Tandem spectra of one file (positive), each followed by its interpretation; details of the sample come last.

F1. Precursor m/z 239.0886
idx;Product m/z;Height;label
1;57.0700;126;C4H9+ (C6H7NaO5 lost)
2;59.0493;170;C3H7O+ (C7H9NaO4 lost)
3;79.9033;61;
4;81.0698;79;C6H9+ (C4H7NaO5 lost)
5;89.0593;73;C4H9O2+ (C6H7NaO3 lost)
6;103.0756;109;C5H11O2+ (C5H5NaO3 lost)
7;105.0333;999;C7H5O+ (C3H11NaO4 lost)
8;135.1368;68;
9;163.0749;742;C10H11O2+ (H5NaO3 lost)
10;165.0913;150;C10H13O2+ (H3NaO3 lost)
11;166.0942;67;
12;194.9020;66;
13;239.0895;267;C10H16NaO5+ precursor
Result: Tentatively Lactone G (AA-DEG), O=C1CCCCC(=O)OCCOCCO1 (C10H16O5, [M+Na]+). This ion alone may not settle the call. It comes off at 10.9 min.

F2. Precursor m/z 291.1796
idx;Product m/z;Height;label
1;55.0509;43;
2;55.0543;93;C4H7+
3;57.0700;71;C4H9+
4;67.0540;49;C5H7+
5;73.0648;77;C4H9O+
6;79.9062;58;
7;89.0598;61;C4H9O2+
8;93.0857;51;
9;117.0545;138;C5H9O3+ (C9H18O3 lost)
10;123.0440;430;C7H7O2+ (C7H20O4 lost)
11;139.0387;999;C7H7O3+ (C7H20O3 lost)
12;147.0440;142;C9H7O2+ (C5H20O4 lost)
13;157.0836;422;
14;273.2265;80;
Result: Best ion formula, uncertain: C14H27O6+. It comes off at 11.0 min.

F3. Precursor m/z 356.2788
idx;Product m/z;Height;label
1;55.0545;37;
2;57.0701;67;C4H9+
3;98.9844;49;
4;118.0777;180;C9H10+•
5;121.0645;57;C8H9O+
6;159.1170;35;
7;160.1246;62;
8;161.0959;999;C11H13O+ (C9H25NO3 lost)
9;162.1002;41;
10;165.0908;38;
11;175.1122;52;C12H15O+ (C8H23NO3 lost)
12;176.1194;360;C12H16O+•
13;177.0908;480;C11H13O2+ (C9H25NO2 lost)
14;249.1847;902;
15;250.1884;58;
16;290.9494;29;
17;315.1965;48;
Result: Tentatively 1,4-bis(2-tert-butylperoxypropan-2-yl)benzene, CC(C)(C)OOC(C)(C)c1ccc(C(C)(C)OOC(C)(C)C)cc1 (C20H34O4, [M+NH4]+). It comes off at 11.0 min.
Possible structures for C20H34O4 [M+NH4]+ (probability): 1,4-bis(2-tert-butylperoxypropan-2-yl)benzene, CC(C)(C)OOC(C)(C)c1ccc(C(C)(C)OOC(C)(C)C)cc1, p=57%; none of these, p=43%

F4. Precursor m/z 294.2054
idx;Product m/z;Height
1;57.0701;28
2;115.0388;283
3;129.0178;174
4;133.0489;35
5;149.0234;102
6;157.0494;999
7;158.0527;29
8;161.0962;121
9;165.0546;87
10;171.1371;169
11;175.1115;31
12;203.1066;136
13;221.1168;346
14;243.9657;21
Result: By mass alone: 115.0388 C5H7O3+. It comes off at 11.0 min.

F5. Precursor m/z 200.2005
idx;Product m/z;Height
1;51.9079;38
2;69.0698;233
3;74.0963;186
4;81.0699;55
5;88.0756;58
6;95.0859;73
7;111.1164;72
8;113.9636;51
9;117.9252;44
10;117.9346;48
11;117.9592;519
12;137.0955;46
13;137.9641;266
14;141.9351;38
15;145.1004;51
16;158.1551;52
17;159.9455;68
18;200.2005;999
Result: C12H26NO+; most likely C12H25NO as [M+H]+. No structure assigned. It comes off at 11.0 min.

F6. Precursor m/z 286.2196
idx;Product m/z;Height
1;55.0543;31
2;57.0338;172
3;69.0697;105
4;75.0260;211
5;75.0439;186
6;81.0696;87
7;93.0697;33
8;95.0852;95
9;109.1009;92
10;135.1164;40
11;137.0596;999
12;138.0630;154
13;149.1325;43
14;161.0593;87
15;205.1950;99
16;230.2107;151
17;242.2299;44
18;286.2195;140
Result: By mass alone: 109.1009 C8H13+, 95.0852 C7H11+, 81.0696 C6H9+, 75.0439 C3H7O2+, 69.0697 C5H9+, 57.0338 C3H5O+. It comes off at 11.1 min.

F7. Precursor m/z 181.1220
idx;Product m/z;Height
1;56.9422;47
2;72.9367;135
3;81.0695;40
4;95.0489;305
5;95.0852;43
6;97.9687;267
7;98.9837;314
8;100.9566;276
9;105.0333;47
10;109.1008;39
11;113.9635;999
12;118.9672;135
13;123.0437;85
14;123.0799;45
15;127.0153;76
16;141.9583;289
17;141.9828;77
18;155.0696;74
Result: Best ion formula, uncertain: C11H17O2+. This spectrum alone may not be enough to confirm it. Much of the strong signal is not assigned to this ion. It comes off at 11.1 min.

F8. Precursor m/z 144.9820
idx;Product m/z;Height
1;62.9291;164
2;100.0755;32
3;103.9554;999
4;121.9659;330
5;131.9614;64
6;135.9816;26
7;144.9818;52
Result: Likely inorganic or metal-containing ion. It comes off at 11.1 min.

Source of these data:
Organisms in the study include: Aspergillaceae sp., Meruliaceae sp.
Mass spectrometer: Q Exactive Plus
Preparation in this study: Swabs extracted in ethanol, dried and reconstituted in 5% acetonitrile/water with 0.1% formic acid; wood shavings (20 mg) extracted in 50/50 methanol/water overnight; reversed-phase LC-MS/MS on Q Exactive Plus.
Extract: 50/50 methanol/water
Material: unwetted wood shavings
Data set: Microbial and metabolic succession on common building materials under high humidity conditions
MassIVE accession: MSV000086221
